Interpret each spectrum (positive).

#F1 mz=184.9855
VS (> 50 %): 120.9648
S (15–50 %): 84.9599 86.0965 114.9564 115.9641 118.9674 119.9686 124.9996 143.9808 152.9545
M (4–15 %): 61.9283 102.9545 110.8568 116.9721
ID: Likely inorganic or metal-containing ion. Estimated probability 0.80. RT 7.3 min.

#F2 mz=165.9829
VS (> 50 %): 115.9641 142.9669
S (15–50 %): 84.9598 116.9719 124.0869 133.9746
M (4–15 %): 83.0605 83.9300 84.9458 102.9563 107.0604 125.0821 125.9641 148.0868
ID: Likely inorganic or metal-containing ion. Estimated probability 0.80. RT 7.3 min.

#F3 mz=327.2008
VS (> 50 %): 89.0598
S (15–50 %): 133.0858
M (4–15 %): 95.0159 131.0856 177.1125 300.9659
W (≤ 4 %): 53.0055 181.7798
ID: Tentatively heptaethylene glycol, OCCOCCOCCOCCOCCOCCOCCO (C14H30O8, [M+H]+). Estimated probability 0.60. RT 7.3 min.
Peaks: 89.0598: C4H9O2+ | 131.0856: C10H11+ | 133.0858: C6H13O3+ | 177.1125: C8H17O4+
Possible structures for C14H30O8 [M+H]+ (probability): heptaethylene glycol, OCCOCCOCCOCCOCCOCCOCCO (60%) | something else (40%)

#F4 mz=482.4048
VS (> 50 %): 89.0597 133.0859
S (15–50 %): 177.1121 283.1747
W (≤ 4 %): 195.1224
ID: C25H56NO7+; most likely C25H52O7 as [M+NH4]+. No structure assigned. Likely class: Organooxygen compounds. Estimated probability 0.89. RT 7.4 min.
Peaks: 283.1747: C12H27O7+
Possible structures for C25H52O7 [M+NH4]+ (probability): CCCCCCCCCCCCCOCCOCCOCCOCCOCCOCCO (27%) | CCCCCCCCCCCC(C)OCCOCCOCCOCCOCCOCCO (in silico) (8%) | something else (65%)

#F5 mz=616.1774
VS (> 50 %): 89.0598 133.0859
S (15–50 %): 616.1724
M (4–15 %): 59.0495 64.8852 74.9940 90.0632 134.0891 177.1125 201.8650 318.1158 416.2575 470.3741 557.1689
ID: Small ions: 133.0859 C6H13O3+, 89.0598 C4H9O2+, 59.0495 C3H7O+. RT 7.4 min.

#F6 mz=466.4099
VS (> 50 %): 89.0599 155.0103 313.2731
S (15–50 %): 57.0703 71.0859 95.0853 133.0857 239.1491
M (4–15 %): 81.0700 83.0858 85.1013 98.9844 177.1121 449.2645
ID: The ion is C25H56NO6+. Estimated probability 0.91. RT 7.4 min.
Peaks: 57.0703: C4H9+ | 71.0859: C5H11+ | 81.0700: C6H9+ | 83.0858: C6H11+ | 85.1013: C6H13+ | 95.0853: C7H11+ | 239.1491: C10H23O6+

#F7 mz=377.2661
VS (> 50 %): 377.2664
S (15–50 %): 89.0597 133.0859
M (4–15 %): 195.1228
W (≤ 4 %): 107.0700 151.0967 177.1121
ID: Likely the lipid MG 18:2 (C21H38O4, [M+Na]+). Another ion of the same compound would help confirm this. Estimated probability 0.77. RT 7.4 min.
Peaks: 107.0700: C4H11O3+ | 151.0967: C6H15O4+ | 377.2664: C21H38NaO4+ precursor

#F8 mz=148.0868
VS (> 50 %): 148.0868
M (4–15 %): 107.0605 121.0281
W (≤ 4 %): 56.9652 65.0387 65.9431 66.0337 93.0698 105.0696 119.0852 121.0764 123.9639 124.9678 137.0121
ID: Best ion formula, uncertain: C8H10N3+. RT 7.4 min.

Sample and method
Source: Mus musculus
Mass spectrometer: Q Exactive
Preparation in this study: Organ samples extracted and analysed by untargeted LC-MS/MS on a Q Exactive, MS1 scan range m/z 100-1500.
Study design: Mice received a single intraperitoneal dose of ampicillin, vancomycin or PBS control, and organs were sampled 1 or 6 days later. This dataset holds non-gut and urogenital organ samples, analysed by untargeted LC-MS/MS to see how antibiotics change the metabolome across the body.
Sex: female
Material: lung
Title: ABX 3D Mouse Plates 22-28
Keywords: 3DMouse
Repository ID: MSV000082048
